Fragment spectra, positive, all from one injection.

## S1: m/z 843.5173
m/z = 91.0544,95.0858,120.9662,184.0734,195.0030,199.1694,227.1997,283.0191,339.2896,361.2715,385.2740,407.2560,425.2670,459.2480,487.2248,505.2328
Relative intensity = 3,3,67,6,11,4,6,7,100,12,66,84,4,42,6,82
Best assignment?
Likely formula C46H77O10P ([M+Na]+, ion C46H77NaO10P+). Likely class: Glycerophospholipids. Retention 2550 s.
Annotated peaks: m/z 195.0030 C3H9NaO6P+; m/z 199.1694 C12H23O2+; m/z 227.1997 C14H27O2+; m/z 283.0191 C6H13NaO9P+

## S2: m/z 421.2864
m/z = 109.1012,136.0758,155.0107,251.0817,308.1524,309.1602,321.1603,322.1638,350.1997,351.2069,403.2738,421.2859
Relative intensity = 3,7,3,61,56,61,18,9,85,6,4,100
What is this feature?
Tentatively 1-(2-ethylhexylamino)-4-(pentylamino)anthracene-9,10-dione, CCCCCNc1ccc(NCC(CC)CCCC)c2c1C(=O)c1ccccc1C2=O or a related isomer (C27H36N2O2, [M+H]+). Likely class: Anthracenes. Retention 2464 s.
Annotated peaks: m/z 136.0758 C8H10NO+; m/z 251.0817 C15H11N2O2+; m/z 308.1524 C19H20N2O2+•; m/z 309.1602 C19H21N2O2+; m/z 321.1603 C20H21N2O2+; m/z 350.1997 C22H26N2O2+•; m/z 351.2069 C22H27N2O2+ loss of C5H10; m/z 403.2738 C27H35N2O+ loss of H2O; m/z 421.2859 C27H37N2O2+ precursor
Chance of each structure for C27H36N2O2 [M+H]+: CCCCCCCCNc1ccc(NCCCCC)c2c1C(=O)c1ccccc1C2=O (in silico) (0.14); 1-(2-ethylhexylamino)-4-(pentylamino)anthracene-9,10-dione, CCCCCNc1ccc(NCC(CC)CCCC)c2c1C(=O)c1ccccc1C2=O (0.06); CCCCC(CC)CNc1ccc(NCCC(C)C)c2c1C(=O)c1ccccc1C2=O (0.04); none of these (0.76)

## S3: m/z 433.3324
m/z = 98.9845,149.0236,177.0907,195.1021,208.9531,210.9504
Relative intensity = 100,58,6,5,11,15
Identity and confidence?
Ion formula probably C27H45O4+. Some main peaks are unassigned, so the spectrum may be mixed. Retention 2583 s.

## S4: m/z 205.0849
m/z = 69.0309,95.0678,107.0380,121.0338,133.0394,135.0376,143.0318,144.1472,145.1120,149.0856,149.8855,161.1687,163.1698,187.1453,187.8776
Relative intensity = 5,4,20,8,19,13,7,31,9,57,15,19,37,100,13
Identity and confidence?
Ion formula C12H13O3+; adduct and structure open. This scan alone may not settle the call. Some main peaks are unassigned, so the spectrum may be mixed. Retention 2437 s.

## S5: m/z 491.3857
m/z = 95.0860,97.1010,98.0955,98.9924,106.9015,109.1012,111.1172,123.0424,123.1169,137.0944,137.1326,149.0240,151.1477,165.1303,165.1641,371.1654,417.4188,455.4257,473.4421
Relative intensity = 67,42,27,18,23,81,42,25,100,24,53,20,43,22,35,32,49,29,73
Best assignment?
Small ions: 165.1641 C12H21+, 137.1326 C10H17+, 123.1169 C9H15+, 111.1172 C8H15+, 109.1012 C8H13+, 98.0955 C6H12N+, 97.1010 C7H13+, 95.0860 C7H11+. Retention 2524 s.

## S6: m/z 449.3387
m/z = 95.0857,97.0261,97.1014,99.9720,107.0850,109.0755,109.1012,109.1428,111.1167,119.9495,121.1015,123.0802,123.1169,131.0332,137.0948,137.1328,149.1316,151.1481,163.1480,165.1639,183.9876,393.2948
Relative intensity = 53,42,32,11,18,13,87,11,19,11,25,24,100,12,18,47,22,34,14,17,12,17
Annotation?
Small ions: 165.1639 C12H21+, 163.1480 C12H19+, 151.1481 C11H19+, 137.1328 C10H17+, 123.1169 C9H15+, 121.1015 C9H13+, 111.1167 C8H15+, 109.1012 C8H13+, 97.1014 C7H13+, 95.0857 C7H11+. Retention 2503 s.

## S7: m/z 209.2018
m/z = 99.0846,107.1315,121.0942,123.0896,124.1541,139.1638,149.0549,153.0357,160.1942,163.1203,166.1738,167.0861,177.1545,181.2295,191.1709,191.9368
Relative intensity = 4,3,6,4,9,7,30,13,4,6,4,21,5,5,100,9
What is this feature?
Ion formula C13H25N2+; adduct and structure open. This scan alone may not settle the call. Some main peaks are unassigned, so the spectrum may be mixed. Retention 2538 s.

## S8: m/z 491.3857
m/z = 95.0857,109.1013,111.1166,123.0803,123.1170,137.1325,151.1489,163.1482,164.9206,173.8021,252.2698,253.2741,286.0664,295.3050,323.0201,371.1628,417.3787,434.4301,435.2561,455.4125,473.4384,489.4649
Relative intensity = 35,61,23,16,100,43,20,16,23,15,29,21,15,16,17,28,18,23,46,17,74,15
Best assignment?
Ion formula probably C29H51N2O4+. Retention 2454 s.

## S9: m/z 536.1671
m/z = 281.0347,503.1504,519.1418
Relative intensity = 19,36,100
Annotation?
Reads as siloxane background ion. This scan alone may not settle the call. Retention 2603 s.

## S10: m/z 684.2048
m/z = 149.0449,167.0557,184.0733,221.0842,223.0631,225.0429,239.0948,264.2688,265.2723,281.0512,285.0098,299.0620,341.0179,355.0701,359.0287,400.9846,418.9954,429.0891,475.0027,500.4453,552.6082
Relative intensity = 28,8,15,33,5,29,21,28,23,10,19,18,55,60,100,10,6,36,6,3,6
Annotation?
Reads as siloxane background ion. Retention 2482 s.

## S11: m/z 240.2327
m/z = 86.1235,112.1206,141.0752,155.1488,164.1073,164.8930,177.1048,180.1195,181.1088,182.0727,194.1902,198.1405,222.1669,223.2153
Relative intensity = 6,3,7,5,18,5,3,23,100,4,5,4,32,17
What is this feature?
Ion formula probably C15H30NO+. Some main peaks are unassigned, so the spectrum may be mixed. Retention 2522 s.

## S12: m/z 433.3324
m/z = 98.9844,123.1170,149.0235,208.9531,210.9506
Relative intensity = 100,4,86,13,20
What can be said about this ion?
Ion formula probably C27H45O4+. Some main peaks are unassigned, so the spectrum may be mixed. Retention 2522 s.

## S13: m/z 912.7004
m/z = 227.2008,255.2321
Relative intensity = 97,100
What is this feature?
Likely formula C48H94O14 ([M+NH4]+, ion C48H98NO14+). Likely class: Glycerolipids. Retention 2501 s.
Annotated peaks: m/z 227.2008 C14H27O2+; m/z 255.2321 C16H31O2+
Chance of each structure for C48H94O14 [M+NH4]+: CCCCCCCCCCCCCC(=O)OCCOCCOCCOCCOCCOCCOCCOCCOCCOCCOCCOC(=O)CCCCCCCCCCC (in silico) (0.23); none of these (0.77)

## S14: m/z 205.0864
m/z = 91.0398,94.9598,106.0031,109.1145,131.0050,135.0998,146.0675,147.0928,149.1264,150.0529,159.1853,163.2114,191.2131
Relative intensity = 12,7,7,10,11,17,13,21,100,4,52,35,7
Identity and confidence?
Ion formula C12H13O3+; adduct and structure open. This scan alone may not settle the call. Some main peaks are unassigned, so the spectrum may be mixed. Retention 2501 s.

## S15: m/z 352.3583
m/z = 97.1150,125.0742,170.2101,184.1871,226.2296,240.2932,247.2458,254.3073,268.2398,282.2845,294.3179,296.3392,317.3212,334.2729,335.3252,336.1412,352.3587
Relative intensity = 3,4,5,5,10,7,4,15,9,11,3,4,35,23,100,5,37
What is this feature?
Ion formula probably C23H46NO+. This scan alone may not settle the call. Some main peaks are unassigned, so the spectrum may be mixed. Retention 2554 s.

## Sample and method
Species: Homo sapiens
MS platform: LTQ Orbitrap Velos
Material: primary lung fibroblasts
Treatment: mock infection (control)
Time: 0 h
Method: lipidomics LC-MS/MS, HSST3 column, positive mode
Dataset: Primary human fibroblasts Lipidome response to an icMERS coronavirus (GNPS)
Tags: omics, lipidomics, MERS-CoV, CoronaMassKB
